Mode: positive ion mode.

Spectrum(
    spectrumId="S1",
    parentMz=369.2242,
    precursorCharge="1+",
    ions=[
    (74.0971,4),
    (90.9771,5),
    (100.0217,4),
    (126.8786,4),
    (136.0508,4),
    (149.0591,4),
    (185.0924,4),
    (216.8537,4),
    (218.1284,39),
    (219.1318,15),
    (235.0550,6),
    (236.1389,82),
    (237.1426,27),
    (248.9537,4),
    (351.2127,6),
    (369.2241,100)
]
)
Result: Ion C18H34NaO6+, likely [M+Na]+ of C18H34O6; structure open. Confidence 0.73. tR 2.7 min.
Peaks: m/z 369.2241 C18H34NaO6+ (precursor); m/z 149.0591 C9H9O2+

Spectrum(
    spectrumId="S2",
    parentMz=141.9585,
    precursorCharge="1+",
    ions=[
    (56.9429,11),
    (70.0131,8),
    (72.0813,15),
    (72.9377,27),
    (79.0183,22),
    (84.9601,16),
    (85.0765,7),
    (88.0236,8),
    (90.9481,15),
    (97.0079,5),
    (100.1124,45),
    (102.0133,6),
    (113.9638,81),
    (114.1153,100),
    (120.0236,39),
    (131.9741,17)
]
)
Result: Reads as iron adduct ion (FeC3H4NO2+). Confidence 0.97. tR 2.8 min.

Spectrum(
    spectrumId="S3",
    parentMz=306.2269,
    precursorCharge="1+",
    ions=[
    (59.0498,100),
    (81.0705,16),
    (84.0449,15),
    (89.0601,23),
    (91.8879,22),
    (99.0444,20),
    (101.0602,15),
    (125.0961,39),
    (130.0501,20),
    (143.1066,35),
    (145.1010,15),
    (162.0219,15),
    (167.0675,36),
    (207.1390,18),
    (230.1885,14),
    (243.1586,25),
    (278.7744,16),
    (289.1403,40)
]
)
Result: Best ion formula, uncertain: C15H32NO5+. A better scan would help confirm this. Confidence 0.83. tR 2.8 min.
Peaks: m/z 243.1586 C13H23O4+; m/z 207.1390 C13H19O2+; m/z 145.1010 C11H13+; m/z 143.1066 C8H15O2+; m/z 130.0501 C5H8NO3+; m/z 125.0961 C8H13O+; m/z 101.0602 C5H9O2+; m/z 99.0444 C5H7O2+; m/z 89.0601 C4H9O2+; m/z 84.0449 C4H6NO+; m/z 81.0705 C6H9+; m/z 59.0498 C3H7O+

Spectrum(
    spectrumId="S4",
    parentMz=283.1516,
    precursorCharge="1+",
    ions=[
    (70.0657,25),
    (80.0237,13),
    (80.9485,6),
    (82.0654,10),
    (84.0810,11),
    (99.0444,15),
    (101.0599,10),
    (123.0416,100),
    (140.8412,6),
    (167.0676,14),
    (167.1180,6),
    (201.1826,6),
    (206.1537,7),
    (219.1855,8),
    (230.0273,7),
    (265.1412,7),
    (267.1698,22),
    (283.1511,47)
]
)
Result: By mass alone: 167.1180 C9H15N2O+, 101.0599 C5H9O2+, 99.0444 C5H7O2+, 84.0810 C5H10N+, 82.0654 C5H8N+. tR 2.8 min.

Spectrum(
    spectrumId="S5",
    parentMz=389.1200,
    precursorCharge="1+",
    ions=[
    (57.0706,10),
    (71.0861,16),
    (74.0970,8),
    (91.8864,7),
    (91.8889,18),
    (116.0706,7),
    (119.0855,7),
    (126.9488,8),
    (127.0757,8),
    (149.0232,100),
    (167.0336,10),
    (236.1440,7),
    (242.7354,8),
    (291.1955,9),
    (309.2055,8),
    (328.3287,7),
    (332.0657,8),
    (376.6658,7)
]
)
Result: Best ion formula, uncertain: C18H22NaO8+. Confidence 0.53. tR 2.8 min.
Peaks: m/z 167.0336 C8H7O4+; m/z 149.0232 C8H5O3+; m/z 127.0757 C7H11O2+; m/z 119.0855 C9H11+; m/z 71.0861 C5H11+; m/z 57.0706 C4H9+

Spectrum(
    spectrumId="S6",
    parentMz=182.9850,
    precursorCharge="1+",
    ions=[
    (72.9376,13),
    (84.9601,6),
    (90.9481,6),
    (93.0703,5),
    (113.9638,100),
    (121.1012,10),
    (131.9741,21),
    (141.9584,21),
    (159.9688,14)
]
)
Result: Likely inorganic or metal-containing ion. Confidence 0.80. tR 2.8 min.

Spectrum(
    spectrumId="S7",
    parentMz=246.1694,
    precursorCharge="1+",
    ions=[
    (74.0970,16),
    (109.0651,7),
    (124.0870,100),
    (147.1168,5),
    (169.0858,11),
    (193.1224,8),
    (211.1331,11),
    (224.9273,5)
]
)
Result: Ion C12H24NO4+, likely [M+NH4]+ of C12H20O4; structure open. tR 2.8 min.

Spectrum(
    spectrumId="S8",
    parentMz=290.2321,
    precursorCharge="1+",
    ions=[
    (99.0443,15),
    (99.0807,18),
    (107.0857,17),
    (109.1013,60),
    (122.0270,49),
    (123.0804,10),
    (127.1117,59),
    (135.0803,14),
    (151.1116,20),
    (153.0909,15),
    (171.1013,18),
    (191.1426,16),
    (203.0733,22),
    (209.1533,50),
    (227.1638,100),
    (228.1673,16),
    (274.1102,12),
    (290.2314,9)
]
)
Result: Ion C15H32NO4+, likely [M+NH4]+ of C15H28O4; structure open. Confidence 0.83. tR 2.8 min.
Peaks: m/z 290.2314 C15H32NO4+ (precursor); m/z 227.1638 C13H23O3+; m/z 209.1533 C13H21O2+; m/z 191.1426 C13H19O+; m/z 153.0909 C9H13O2+; m/z 151.1116 C10H15O+; m/z 135.0803 C9H11O+; m/z 127.1117 C8H15O+; m/z 123.0804 C8H11O+; m/z 109.1013 C8H13+; m/z 107.0857 C8H11+; m/z 99.0807 C6H11O+; m/z 99.0443 C5H7O2+

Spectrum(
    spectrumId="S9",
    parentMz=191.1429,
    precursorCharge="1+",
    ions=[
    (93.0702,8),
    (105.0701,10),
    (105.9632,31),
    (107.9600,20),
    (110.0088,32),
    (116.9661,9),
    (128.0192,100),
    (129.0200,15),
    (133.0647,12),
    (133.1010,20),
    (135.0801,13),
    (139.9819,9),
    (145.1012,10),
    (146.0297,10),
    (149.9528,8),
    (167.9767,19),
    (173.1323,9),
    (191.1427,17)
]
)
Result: Ion formula C13H19O+; adduct and structure open. A better scan would help confirm this. Some main peaks are unassigned, so the spectrum may be mixed. tR 2.8 min.

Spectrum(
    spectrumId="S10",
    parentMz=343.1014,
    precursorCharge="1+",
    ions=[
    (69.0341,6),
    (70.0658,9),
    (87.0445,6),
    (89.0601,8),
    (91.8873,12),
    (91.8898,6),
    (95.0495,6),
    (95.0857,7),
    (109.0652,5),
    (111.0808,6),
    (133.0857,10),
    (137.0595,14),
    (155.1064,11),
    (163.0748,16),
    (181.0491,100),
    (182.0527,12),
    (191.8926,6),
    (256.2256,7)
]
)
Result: Ion C15H19O9+, likely [M+H]+ of C15H18O9; structure open. Confidence 0.76. tR 2.8 min.
Peaks: m/z 181.0491 C9H9O4+; m/z 163.0748 C10H11O2+; m/z 155.1064 C9H15O2+; m/z 137.0595 C8H9O2+; m/z 133.0857 C6H13O3+; m/z 111.0808 C7H11O+; m/z 109.0652 C7H9O+; m/z 95.0857 C7H11+; m/z 95.0495 C6H7O+; m/z 89.0601 C4H9O2+; m/z 87.0445 C4H7O2+; m/z 69.0341 C4H5O+

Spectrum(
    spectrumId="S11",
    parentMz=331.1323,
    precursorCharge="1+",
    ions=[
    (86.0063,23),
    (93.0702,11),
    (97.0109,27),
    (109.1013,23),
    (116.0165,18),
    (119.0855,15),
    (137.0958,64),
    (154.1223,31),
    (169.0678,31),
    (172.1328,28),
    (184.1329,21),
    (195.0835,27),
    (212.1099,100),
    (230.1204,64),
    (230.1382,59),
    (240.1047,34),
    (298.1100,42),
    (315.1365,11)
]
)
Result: By mass alone: 172.1328 C9H18NO2+, 154.1223 C9H16NO+, 137.0958 C9H13O+, 119.0855 C9H11+, 109.1013 C8H13+, 93.0702 C7H9+. tR 2.9 min.

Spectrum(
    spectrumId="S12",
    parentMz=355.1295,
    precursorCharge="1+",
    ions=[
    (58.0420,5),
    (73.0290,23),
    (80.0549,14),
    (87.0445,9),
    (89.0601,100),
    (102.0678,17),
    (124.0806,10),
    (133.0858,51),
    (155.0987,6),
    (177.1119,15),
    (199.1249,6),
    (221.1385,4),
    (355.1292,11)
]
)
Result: Ion C14H24N2NaO5S+, likely [M+Na]+ of C14H24N2O5S; structure open. Another ion of the same compound would help confirm this. Confidence 0.84. tR 2.9 min.
Peaks: m/z 355.1292 C14H24N2NaO5S+ (precursor); m/z 221.1385 C10H21O5+; m/z 199.1249 C8H20N2NaS+; m/z 177.1119 C8H17O4+; m/z 133.0858 C6H13O3+; m/z 89.0601 C4H9O2+; m/z 87.0445 C4H7O2+; m/z 73.0290 C3H5O2+

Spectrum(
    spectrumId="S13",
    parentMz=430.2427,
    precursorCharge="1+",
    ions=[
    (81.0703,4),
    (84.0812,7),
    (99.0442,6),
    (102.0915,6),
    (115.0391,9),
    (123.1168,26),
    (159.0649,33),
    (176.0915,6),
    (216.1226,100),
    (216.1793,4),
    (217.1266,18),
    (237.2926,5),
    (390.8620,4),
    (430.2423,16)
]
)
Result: Likely COC(=O)CCC(=O)OCCN1C(C)(C)CC(OC(=O)CCC(=O)OC)CC1(C)C (C21H35NO8, [M+H]+). Likely class: Carboxylic acids and derivatives. Confidence 0.76. tR 2.9 min.
Peaks: m/z 430.2423 C21H36NO8+ (precursor); m/z 216.1226 C10H18NO4+; m/z 176.0915 C7H14NO4+; m/z 159.0649 C7H11O4+ (piece *CCOC(=O)CCC(=O)OC); m/z 123.1168 C9H15+; m/z 115.0391 C5H7O3+ (piece *C(=O)CCC(=O)OC); m/z 102.0915 C5H12NO+; m/z 99.0442 C5H7O2+; m/z 84.0812 C5H10N+ tetrahydropyridinium (piperidine type); m/z 81.0703 C6H9+
Possible structures for C21H35NO8 [M+H]+ (probability): 76% COC(=O)CCC(=O)OCCN1C(C)(C)CC(OC(=O)CCC(=O)OC)CC1(C)C; 24% something else

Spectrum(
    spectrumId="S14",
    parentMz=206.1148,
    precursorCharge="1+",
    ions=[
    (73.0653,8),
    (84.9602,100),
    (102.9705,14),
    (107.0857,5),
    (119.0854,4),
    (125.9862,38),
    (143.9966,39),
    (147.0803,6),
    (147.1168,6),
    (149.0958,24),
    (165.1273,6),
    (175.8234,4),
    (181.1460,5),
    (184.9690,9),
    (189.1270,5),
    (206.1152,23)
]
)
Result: Ion formula C10H17NNaO2+; adduct and structure open. Another ion of the same compound would help confirm this. Some main peaks are unassigned, so the spectrum may be mixed. tR 2.9 min.

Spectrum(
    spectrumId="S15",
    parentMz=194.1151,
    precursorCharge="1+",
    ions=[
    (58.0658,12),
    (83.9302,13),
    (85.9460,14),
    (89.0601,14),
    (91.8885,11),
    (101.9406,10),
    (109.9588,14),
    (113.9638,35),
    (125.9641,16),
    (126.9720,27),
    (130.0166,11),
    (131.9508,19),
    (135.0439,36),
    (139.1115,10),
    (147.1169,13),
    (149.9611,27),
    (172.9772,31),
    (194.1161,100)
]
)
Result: Likely inorganic or metal-containing ion. A better scan would help confirm this. Confidence 0.78. tR 2.9 min.

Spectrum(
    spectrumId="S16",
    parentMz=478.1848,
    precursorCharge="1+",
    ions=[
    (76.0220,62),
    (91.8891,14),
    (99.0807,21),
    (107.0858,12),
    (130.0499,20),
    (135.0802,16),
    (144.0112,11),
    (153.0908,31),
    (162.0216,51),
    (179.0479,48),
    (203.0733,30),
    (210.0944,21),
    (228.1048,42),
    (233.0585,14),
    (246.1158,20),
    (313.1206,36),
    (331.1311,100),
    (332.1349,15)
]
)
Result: Ion C19H32N3O9S+, likely [M+H]+ of C19H31N3O9S; structure open. Likely class: Carboxylic acids and derivatives. Confidence 0.96. tR 2.9 min.
Peaks: m/z 246.1158 C11H20NO3S+; m/z 233.0585 C8H13N2O4S+; m/z 228.1048 C11H18NO2S+; m/z 210.0944 C11H16NOS+; m/z 203.0733 C9H15O3S+; m/z 162.0216 C5H8NO3S+; m/z 153.0908 C9H13O2+; m/z 144.0112 C5H6NO2S+; m/z 135.0802 C9H11O+; m/z 130.0499 C5H8NO3+; m/z 107.0858 C8H11+; m/z 99.0807 C6H11O+; m/z 76.0220 C2H6NS+
Possible structures for C19H31N3O9S [M+H]+ (probability): 5% CCCCCC(=O)C(CC(=O)O)SCC(NC(=O)CCC(N)C(=O)O)C(=O)NCC(=O)O (in silico); 4% NC(CCC(=O)NC(CSC1CC(=O)OC1CCCCCO)C(=O)NCC(=O)O)C(=O)O (in silico); 3% CCCCCC(=O)CC(SCC(NC(=O)CCC(N)C(=O)O)C(=O)NCC(=O)O)C(=O)O (in silico); 88% something else

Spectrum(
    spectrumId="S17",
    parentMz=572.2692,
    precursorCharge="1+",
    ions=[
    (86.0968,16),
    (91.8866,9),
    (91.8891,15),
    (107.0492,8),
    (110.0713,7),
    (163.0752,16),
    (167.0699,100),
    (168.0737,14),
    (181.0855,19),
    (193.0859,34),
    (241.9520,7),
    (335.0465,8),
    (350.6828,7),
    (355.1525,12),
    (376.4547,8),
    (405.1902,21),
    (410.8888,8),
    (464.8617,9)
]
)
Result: Ion C27H42NO12+, likely [M+NH4]+ of C27H38O12; structure open. A better scan would help confirm this. Confidence 0.93. tR 2.9 min.
Peaks: m/z 405.1902 C22H29O7+; m/z 193.0859 C11H13O3+; m/z 181.0855 C10H13O3+; m/z 167.0699 C9H11O3+; m/z 163.0752 C10H11O2+; m/z 107.0492 C7H7O+
Possible structures for C27H38O12 [M+NH4]+ (probability): 10% Ssioriside, COc1cc(CC(CO)C(COC2OCC(O)C(O)C2O)Cc2cc(OC)c(O)c(OC)c2)cc(OC)c1O; 90% something else

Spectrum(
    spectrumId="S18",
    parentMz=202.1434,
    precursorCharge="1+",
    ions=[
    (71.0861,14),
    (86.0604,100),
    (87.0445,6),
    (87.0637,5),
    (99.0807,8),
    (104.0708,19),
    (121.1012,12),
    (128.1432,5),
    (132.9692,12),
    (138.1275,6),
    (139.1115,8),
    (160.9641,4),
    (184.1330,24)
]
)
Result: [M+H]+ of C10H19NO3; a weak lead is GABA-C6:0, CCCCCC(=O)NCCCC(=O)O or something close to it. This structure is predicted, not taken from a compound database. Likely class: Carboxylic acids and derivatives. Confidence 0.62. tR 2.9 min.
Peaks: m/z 184.1330 C10H18NO2+; m/z 139.1115 C9H15O+; m/z 138.1275 C9H16N+; m/z 128.1432 C8H18N+; m/z 121.1012 C9H13+; m/z 104.0708 C4H10NO2+; m/z 99.0807 C6H11O+; m/z 87.0445 C4H7O2+; m/z 86.0604 C4H8NO+; m/z 71.0861 C5H11+
Possible structures for C10H19NO3 [M+H]+ (probability): 62% GABA-C6:0, CCCCCC(=O)NCCCC(=O)O (in silico); 4% 4-(3-methylpentanoylamino)butanoic acid, CCC(C)CC(=O)NCCCC(=O)O; 34% something else

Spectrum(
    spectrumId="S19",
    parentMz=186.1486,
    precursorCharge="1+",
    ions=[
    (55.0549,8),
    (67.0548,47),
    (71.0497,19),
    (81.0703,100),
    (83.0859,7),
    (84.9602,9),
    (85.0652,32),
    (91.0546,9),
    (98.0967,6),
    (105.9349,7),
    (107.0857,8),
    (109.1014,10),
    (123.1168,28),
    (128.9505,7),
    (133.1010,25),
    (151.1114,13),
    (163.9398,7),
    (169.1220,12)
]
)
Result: Ion C10H20NO2+, likely [M+NH4]+ of C10H16O2; structure open. Confidence 0.80. tR 3.0 min.
Peaks: m/z 169.1220 C10H17O2+; m/z 151.1114 C10H15O+; m/z 133.1010 C10H13+; m/z 123.1168 C9H15+; m/z 109.1014 C8H13+; m/z 107.0857 C8H11+; m/z 91.0546 C7H7+; m/z 85.0652 C5H9O+; m/z 83.0859 C6H11+; m/z 81.0703 C6H9+; m/z 71.0497 C4H7O+; m/z 67.0548 C5H7+; m/z 55.0549 C4H7+

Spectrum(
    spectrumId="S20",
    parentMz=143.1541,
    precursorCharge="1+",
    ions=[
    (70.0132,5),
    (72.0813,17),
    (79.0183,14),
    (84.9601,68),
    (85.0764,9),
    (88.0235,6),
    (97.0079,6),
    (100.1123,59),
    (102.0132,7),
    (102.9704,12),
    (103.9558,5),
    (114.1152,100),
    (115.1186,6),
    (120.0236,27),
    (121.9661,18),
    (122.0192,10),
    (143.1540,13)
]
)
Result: Ion C8H19N2+, likely [M+H]+ of C8H18N2; structure open. Confidence 0.74. tR 3.0 min.
Peaks: m/z 143.1540 C8H19N2+ (precursor); m/z 100.1123 C6H14N+; m/z 85.0764 C4H9N2+; m/z 72.0813 C4H10N+

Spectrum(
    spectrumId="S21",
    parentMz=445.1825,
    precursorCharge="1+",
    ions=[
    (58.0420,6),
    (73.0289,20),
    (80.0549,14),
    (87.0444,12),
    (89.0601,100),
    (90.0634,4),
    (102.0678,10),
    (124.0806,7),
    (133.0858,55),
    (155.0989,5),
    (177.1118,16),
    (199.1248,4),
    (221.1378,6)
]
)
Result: Best ion formula, uncertain: C22H30NaO8+. A better scan would help confirm this. Confidence 0.73. tR 3.0 min.
Peaks: m/z 221.1378 C10H21O5+; m/z 177.1118 C8H17O4+; m/z 133.0858 C6H13O3+; m/z 89.0601 C4H9O2+; m/z 87.0444 C4H7O2+; m/z 73.0289 C3H5O2+

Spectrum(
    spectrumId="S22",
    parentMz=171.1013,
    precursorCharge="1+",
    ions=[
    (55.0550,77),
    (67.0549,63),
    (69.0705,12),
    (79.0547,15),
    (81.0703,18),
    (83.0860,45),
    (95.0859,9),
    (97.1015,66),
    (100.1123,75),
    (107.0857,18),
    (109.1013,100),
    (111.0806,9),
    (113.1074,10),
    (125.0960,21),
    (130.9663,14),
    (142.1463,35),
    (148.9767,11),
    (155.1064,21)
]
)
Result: Ion C9H15O3+, likely [M+H]+ of C9H14O3; structure open. Confidence 0.79. tR 3.0 min.
Peaks: m/z 125.0960 C8H13O+; m/z 111.0806 C7H11O+; m/z 109.1013 C8H13+; m/z 107.0857 C8H11+; m/z 97.1015 C7H13+; m/z 95.0859 C7H11+; m/z 83.0860 C6H11+; m/z 81.0703 C6H9+; m/z 79.0547 C6H7+; m/z 69.0705 C5H9+; m/z 67.0549 C5H7+; m/z 55.0550 C4H7+

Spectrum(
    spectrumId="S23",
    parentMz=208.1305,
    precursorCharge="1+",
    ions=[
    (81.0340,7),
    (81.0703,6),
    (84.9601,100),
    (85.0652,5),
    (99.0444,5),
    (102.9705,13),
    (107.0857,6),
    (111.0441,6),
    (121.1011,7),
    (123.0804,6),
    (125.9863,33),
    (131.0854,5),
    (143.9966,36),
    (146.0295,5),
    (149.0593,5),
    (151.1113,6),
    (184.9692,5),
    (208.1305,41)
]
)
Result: By mass alone: 99.0444 C5H7O2+, 85.0652 C5H9O+, 81.0703 C6H9+. tR 3.1 min.

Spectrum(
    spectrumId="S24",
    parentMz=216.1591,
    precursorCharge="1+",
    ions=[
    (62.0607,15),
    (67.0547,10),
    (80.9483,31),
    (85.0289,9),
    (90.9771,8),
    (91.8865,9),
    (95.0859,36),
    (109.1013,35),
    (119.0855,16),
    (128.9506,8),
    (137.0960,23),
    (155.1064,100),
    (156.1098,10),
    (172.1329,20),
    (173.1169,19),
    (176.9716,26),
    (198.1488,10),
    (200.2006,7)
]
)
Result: Best ion formula, uncertain: C11H22NO3+. Confidence 0.78. tR 3.1 min.
Peaks: m/z 198.1488 C11H20NO2+; m/z 173.1169 C9H17O3+; m/z 172.1329 C9H18NO2+; m/z 155.1064 C9H15O2+; m/z 137.0960 C9H13O+; m/z 119.0855 C9H11+; m/z 109.1013 C8H13+; m/z 95.0859 C7H11+; m/z 85.0289 C4H5O2+; m/z 67.0547 C5H7+; m/z 62.0607 C2H8NO+

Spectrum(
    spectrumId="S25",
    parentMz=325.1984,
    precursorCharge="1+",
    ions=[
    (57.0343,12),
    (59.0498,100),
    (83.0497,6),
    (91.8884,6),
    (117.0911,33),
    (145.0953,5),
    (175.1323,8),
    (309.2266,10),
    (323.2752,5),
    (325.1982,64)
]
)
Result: Ion C16H30NaO5+, likely [M+Na]+ of C16H30O5; structure open. Another ion of the same compound would help confirm this. Confidence 0.86. tR 3.1 min.
Peaks: m/z 325.1982 C16H30NaO5+ (precursor); m/z 175.1323 C9H19O3+; m/z 117.0911 C6H13O2+; m/z 83.0497 C5H7O+; m/z 59.0498 C3H7O+; m/z 57.0343 C3H5O+

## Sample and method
Organism or sample type: Homo sapiens
Mass spectrometer: Q Exactive
Study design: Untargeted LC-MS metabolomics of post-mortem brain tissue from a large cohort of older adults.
Material: brain tissue
Title: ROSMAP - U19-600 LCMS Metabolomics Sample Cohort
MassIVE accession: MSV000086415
